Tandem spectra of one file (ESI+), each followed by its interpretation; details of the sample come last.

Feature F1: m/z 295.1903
81.0705 139 <C6H9+> / 83.0862 117 <C6H11+> / 85.0290 687 <C4H5O2+> / 93.0704 89 <C7H9+>
95.0860 115 <C7H11+> / 101.0238 329 <C4H5O3+> / 107.0859 112 <C8H11+> / 109.1014 102 <C8H13+>
119.0858 129 <C9H11+> / 121.1014 165 / 133.1013 185 / 135.0804 93 <C9H11O+>
137.0599 94 <C8H9O2+> / 137.0961 71 <C9H13O+> / 139.1119 227 <C9H15O+> / 147.1171 85 <C11H15+>
157.1014 75 / 161.0961 147 <C11H13O+> / 165.0543 90 <C9H9O3+> / 167.1066 141 <C10H15O2+>
175.1118 335 <C12H15O+> / 179.1063 91 <C11H15O2+> / 193.1223 252 <C12H17O2+> / 203.1065 176
221.1171 999 <C13H17O3+ loss of C4H10O> / 239.1269 224 / 259.1704 92 <C17H23O2+ loss of 2 H2O> / 277.1809 94 <C17H25O3+ loss of H2O>
Annotation: Ion C17H27O4+, likely [M+H]+ of C17H26O4; structure open. Confidence 0.84. It comes off at 9.6 min.

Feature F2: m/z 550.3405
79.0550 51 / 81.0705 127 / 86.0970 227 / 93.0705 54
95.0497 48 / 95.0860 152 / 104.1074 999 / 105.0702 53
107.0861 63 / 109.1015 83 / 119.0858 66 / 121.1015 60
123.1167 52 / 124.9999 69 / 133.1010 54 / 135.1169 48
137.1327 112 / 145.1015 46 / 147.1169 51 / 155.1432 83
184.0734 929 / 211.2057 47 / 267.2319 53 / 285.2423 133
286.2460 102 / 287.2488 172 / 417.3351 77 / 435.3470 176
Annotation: Fragments with one fitting formula: 155.1432 C10H19O+, 147.1169 C11H15+, 137.1327 C10H17+, 123.1167 C9H15+, 119.0858 C9H11+, 109.1015 C8H13+, 107.0861 C8H11+, 105.0702 C8H9+, 104.1074 C5H14NO+, 95.0860 C7H11+, 93.0705 C7H9+, 86.0970 C5H12N+, 81.0705 C6H9+. No confident formula. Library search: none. It comes off at 9.6 min.

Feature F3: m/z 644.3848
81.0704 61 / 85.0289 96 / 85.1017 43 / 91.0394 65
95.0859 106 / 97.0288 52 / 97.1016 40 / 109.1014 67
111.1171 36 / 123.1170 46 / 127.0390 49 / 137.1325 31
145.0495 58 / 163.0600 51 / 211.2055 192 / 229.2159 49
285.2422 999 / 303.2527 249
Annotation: Ion formula C29H58NO14+; adduct and structure open. It comes off at 9.6 min.

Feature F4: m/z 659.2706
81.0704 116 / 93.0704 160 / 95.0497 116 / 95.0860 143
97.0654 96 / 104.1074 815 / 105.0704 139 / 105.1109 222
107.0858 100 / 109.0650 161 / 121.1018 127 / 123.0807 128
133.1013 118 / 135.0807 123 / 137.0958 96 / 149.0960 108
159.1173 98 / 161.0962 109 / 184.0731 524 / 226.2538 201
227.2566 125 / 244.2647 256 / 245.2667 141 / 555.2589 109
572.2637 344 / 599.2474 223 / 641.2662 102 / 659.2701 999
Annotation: Fragments with one fitting formula: 161.0962 C11H13O+, 159.1173 C12H15+, 149.0960 C10H13O+, 135.0807 C9H11O+, 123.0807 C8H11O+, 109.0650 C7H9O+, 107.0858 C8H11+, 105.0704 C8H9+, 104.1074 C5H14NO+, 97.0654 C6H9O+, 95.0860 C7H11+, 95.0497 C6H7O+, 93.0704 C7H9+, 81.0704 C6H9+. Formula candidates: C35H39N4O9+ (score 0.18, explains 81%). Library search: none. It comes off at 9.6 min.

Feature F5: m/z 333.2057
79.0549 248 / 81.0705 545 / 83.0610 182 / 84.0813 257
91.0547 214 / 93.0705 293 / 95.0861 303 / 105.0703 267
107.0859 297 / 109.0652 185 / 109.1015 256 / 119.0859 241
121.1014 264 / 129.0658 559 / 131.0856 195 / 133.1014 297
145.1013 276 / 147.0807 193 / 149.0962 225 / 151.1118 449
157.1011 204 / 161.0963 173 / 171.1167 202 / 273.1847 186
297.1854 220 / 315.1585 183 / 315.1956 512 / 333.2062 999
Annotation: Precursor loses H2O to 315.1956, 2 H2O to 297.1854, C2H4O2 to 273.1847. Fragments with one fitting formula: 161.0963 C11H13O+, 151.1118 C10H15O+, 149.0962 C10H13O+, 131.0856 C10H11+, 129.0658 C5H9N2O2+, 119.0859 C9H11+, 109.1015 C8H13+, 109.0652 C7H9O+, 107.0859 C8H11+, 105.0703 C8H9+, 95.0861 C7H11+, 93.0705 C7H9+, 91.0547 C7H7+, 84.0813 C5H10N+, 83.0610 C4H7N2+, 81.0705 C6H9+, 79.0549 C6H7+. No confident formula. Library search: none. It comes off at 9.6 min.

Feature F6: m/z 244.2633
83.0861 107 <C6H11+> / 97.1016 80 <C7H13+> / 226.2528 999 <C15H32N+ loss of H2O> / 244.2634 136 <C15H34NO+ precursor>
Annotation: A weak lead: SPB 15:0;O, C15H33NO, [M+H]+. Confidence 0.59. It comes off at 9.6 min.

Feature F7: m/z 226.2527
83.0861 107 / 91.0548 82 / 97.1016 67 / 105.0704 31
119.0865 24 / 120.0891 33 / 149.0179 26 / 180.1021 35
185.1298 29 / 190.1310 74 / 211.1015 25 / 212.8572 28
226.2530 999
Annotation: Ion formula C15H32N+; adduct and structure open. It comes off at 9.6 min.

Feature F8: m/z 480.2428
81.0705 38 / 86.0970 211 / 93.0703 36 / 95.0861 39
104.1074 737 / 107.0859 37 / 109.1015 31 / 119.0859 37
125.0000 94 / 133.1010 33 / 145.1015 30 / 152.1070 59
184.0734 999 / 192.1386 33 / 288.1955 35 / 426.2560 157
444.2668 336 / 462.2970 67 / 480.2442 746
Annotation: Precursor loses HCl to 444.2668. Fragments with one fitting formula: 152.1070 C9H14NO+, 104.1074 C5H14NO+, 86.0970 C5H12N+. No confident formula. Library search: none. It comes off at 9.6 min.

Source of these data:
Source given for the study: environmental samples
Mass spectrometer: Q Exactive
Study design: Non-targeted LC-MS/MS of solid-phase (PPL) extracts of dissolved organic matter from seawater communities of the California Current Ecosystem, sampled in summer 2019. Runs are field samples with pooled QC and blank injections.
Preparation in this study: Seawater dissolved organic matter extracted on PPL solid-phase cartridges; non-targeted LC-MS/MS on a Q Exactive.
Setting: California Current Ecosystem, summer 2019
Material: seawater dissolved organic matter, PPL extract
Extract: PPL solid-phase extraction
Project: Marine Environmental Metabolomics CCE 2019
